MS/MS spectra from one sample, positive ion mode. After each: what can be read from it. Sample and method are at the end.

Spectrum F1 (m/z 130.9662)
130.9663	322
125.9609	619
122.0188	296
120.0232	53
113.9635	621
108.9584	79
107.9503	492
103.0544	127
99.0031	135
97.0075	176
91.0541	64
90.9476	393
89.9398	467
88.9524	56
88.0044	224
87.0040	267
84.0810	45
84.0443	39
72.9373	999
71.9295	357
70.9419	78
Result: Probably not a sample metabolite as such: iron adduct ion, FeC2H5NO2+. Confidence 0.97. RT = 136 s

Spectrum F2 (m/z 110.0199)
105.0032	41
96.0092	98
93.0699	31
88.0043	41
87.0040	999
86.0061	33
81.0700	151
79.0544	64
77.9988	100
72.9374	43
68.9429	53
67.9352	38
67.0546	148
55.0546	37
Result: Probably not a sample metabolite as such: magnesium adduct ion, MgC2H4N3O+. A better scan would help confirm this. Confidence 0.90. RT = 134 s

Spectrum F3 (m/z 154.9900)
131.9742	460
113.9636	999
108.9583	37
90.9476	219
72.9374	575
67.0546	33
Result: Reads as inorganic or metal-containing ion. Confidence 0.80. RT = 155 s

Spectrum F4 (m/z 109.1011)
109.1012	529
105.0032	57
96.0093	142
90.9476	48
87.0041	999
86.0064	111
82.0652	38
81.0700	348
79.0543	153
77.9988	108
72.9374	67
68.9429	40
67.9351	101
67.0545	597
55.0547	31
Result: The ion is C8H13+. A better scan would help confirm this. RT = 151 s

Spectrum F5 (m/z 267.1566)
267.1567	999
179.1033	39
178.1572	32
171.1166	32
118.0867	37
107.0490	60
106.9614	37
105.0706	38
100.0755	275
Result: Tentative composition C13H24NaO4+. A better scan would help confirm this. RT = 150 s

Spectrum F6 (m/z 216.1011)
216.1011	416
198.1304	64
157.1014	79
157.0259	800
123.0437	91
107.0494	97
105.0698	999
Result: Low-mass fragments fit 157.1014 C12H13+, 123.0437 C7H7O2+, 107.0494 C7H7O+, 105.0698 C8H9+. RT = 150 s

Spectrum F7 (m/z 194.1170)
194.1171	999	precursor
177.0912	20
149.0960	84	C10H13O+ (CH3NO lost)
147.1165	27
136.0466	18
135.0803	28	C9H11O+ (C2H5NO lost)
135.0440	591	C8H7O2+ (C3H9N lost)
134.1039	23
133.1007	84	C10H13+ (CH3NO2 lost)
121.1012	24	C9H13+ (C2H3NO2 lost)
107.0856	47	C8H11+ (C3H5NO2 lost)
107.0490	20
105.0698	35	C8H9+ (C3H7NO2 lost)
95.0856	19
93.0696	30	C7H9+ (C4H7NO2 lost)
84.9596	49
58.0656	209	C3H8N+ (C8H8O2 lost)
Result: [M]+ of C11H16NO2; best candidate, uncertain: (4-carboxyphenyl)methyl-trimethylazanium, C[N+](C)(C)Cc1ccc(C(=O)O)cc1. Confidence 0.53. RT = 155 s.
Ranked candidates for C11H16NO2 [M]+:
  (4-carboxyphenyl)methyl-trimethylazanium, C[N+](C)(C)Cc1ccc(C(=O)O)cc1: 0.53
  (3-carboxyphenyl)methyl-trimethylazanium, C[N+](C)(C)Cc1cccc(C(=O)O)c1: 0.06
  not listed: 0.41

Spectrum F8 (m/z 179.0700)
179.0694	171	precursor
162.0547	74
151.1106	61
151.0749	50	C9H11O2+ (CO lost)
151.0383	63	C8H7O3+ (C2H4 lost)
149.0597	999	C9H9O2+ (CH2O lost)
137.0597	85	C8H9O2+ (C2H2O lost)
133.1010	71
133.0645	528	C9H9O+ (CH2O2 lost)
123.0441	66	C7H7O2+ (C3H4O lost)
121.0647	97	C8H9O+ (C2H2O2 lost)
120.0524	60
119.0854	65
119.0488	210	C8H7O+ (C2H4O2 lost)
109.0649	65	C7H9O+ (C3H2O2 lost)
107.0489	61	C7H7O+ (C3H4O2 lost)
105.0698	179	C8H9+ (C2H2O3 lost)
94.0651	413
91.0541	94	C7H7+ (C3H4O3 lost)
77.0025	46
58.0656	55
56.9653	74
Result: C10H11O3+; most likely C10H10O3 as [M+H]+. No structure assigned. Confidence 0.88. RT = 121 s.
Ranked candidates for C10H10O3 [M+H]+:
  2-Oxo-4-phenylbutyric acid, O=C(O)C(=O)CCc1ccccc1: 0.26
  not listed: 0.74

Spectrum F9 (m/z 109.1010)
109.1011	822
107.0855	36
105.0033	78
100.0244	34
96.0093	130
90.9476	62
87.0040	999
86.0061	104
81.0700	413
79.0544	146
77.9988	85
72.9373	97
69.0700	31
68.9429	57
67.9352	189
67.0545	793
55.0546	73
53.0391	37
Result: The ion is C8H13+. May be an in-source fragment. RT = 117 s

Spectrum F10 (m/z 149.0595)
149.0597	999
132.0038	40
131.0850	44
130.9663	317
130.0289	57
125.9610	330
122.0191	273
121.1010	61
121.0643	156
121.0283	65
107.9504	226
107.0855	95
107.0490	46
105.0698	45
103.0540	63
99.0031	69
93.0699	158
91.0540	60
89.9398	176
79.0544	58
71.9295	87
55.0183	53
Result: Tentative composition C9H9O2+. RT = 122 s

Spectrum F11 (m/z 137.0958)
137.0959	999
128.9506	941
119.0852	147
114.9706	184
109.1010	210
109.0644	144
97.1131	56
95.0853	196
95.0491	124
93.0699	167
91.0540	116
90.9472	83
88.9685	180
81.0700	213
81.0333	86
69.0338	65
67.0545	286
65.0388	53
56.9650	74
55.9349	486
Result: The ion is C9H13O+. RT = 137 s

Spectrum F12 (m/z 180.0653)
180.0660	455	precursor
162.0546	111	C9H8NO2+ (H2O lost)
151.0388	67	C8H7O3+ (CH3N lost)
149.0598	108
138.0545	83	C7H8NO2+ (C2H2O lost)
137.0597	94	C8H9O2+ (HNCO lost)
136.0758	83	C8H10NO+ (CO2 lost)
133.1005	60
133.0647	189
121.1018	50
121.0643	92	C8H9O+ (CHNO2 lost)
119.0856	61
94.0650	999	C6H8N+ (C3H2O3 lost)
63.9654	51
56.9654	63
Result: [M+H]+ of C9H9NO3, probably 4-Acetamidobenzoic acid, CC(=O)Nc1ccc(C(=O)O)cc1. Confidence 0.84. RT = 120 s.
Ranked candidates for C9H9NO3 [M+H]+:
  4-Acetamidobenzoic acid, CC(=O)Nc1ccc(C(=O)O)cc1: 0.84
  not listed: 0.16

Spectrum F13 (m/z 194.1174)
194.1173	999	precursor
188.9234	19
149.0959	25	C10H13O+ (CH3NO lost)
136.0469	28
135.0439	610	C8H7O2+ (C3H9N lost)
107.0489	41	C7H7O+ (C4H9NO lost)
84.9598	21
58.0656	171	C3H8N+ (C8H8O2 lost)
Result: [M]+ of C11H16NO2; best candidate, uncertain: (4-carboxyphenyl)methyl-trimethylazanium, C[N+](C)(C)Cc1ccc(C(=O)O)cc1. Confidence 0.57. RT = 124 s.
Ranked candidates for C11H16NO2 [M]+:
  (4-carboxyphenyl)methyl-trimethylazanium, C[N+](C)(C)Cc1ccc(C(=O)O)cc1: 0.57
  (3-carboxyphenyl)methyl-trimethylazanium, C[N+](C)(C)Cc1cccc(C(=O)O)c1: 0.06
  not listed: 0.37

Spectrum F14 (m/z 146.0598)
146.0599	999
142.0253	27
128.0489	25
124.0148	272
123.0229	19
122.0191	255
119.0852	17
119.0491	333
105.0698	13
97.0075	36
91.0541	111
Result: The ion is C9H8NO+. RT = 156 s

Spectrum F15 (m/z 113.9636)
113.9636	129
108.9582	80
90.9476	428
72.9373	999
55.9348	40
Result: Probably not a sample metabolite as such: iron adduct ion, FeC2H4NO+. Confidence 0.97. RT = 128 s

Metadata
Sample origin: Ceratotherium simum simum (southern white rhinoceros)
Instrument: Q Exactive
This injection: material: feces; method: C18 reverse phase, positive ESI, Q Exactive; sex: male; extract: methanol-water (1:1); health: healthy
Project: SD Zoo - Rhino fecal samples 2019
